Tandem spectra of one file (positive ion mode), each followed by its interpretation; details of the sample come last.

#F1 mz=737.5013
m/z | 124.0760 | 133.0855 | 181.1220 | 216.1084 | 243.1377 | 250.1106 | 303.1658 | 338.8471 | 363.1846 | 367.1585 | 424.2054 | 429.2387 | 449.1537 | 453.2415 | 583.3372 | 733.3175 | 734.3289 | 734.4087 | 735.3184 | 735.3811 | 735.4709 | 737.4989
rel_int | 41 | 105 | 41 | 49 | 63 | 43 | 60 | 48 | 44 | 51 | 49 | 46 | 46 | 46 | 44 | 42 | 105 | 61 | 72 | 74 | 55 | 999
Tentative composition C36H74NaO13+. Another ion of the same compound would help confirm this. tR 4.3 min.

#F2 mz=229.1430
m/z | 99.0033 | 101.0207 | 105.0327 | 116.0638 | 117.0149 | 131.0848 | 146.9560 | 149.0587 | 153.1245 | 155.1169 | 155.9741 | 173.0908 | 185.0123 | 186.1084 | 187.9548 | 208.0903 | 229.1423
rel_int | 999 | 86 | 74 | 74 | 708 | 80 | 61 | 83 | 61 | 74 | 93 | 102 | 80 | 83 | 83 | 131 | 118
Ion formula C12H21O4+; adduct and structure open. This scan alone may not settle the call. Much of the strong signal is not assigned to this ion. tR 4.3 min.

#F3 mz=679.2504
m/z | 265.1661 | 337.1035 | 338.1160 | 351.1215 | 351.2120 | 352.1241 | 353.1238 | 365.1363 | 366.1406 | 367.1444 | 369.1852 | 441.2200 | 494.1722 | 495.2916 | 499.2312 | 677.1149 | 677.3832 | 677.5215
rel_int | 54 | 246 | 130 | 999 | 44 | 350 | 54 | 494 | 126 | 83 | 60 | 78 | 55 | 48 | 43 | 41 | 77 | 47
ann | C12H25O6+ | - | - | - | - | - | C17H21O8+ | - | - | - | - | - | - | C34H39O3+ (loss of C4HNaO7) | - | - | - | -
Tentative composition C38H40NaO10+. Confidence 0.60. tR 4.4 min.

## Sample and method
Organism: Homo sapiens
Instrument: maXis
Study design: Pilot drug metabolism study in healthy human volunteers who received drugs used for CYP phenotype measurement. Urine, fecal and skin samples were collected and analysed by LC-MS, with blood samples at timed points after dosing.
Clinical group: healthy
Material: skin
Data set: DrugMetabolism
MassIVE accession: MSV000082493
